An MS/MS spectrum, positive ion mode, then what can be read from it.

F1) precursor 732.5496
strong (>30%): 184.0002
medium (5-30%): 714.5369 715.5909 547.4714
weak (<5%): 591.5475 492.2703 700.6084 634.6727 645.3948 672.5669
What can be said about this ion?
Ion formula probably C40H79NO8P+. Estimated probability 0.56. RT = 28.9 min.
Peaks:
  714.5369: C40H77NO7P+ loss of H2O
  184.0002: C3H7NO6P+

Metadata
Organism or sample type: Mus musculus
Mass spectrometer: LTQ Orbitrap Velos Pro
Material: lung
Time: 7 days
Method: lipidomics LC-MS/MS positive mode, LTQ Orbitrap Velos Pro
Dataset: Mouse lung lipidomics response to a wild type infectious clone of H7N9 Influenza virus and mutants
Tags: omics, lipidomics, H7N9
MassIVE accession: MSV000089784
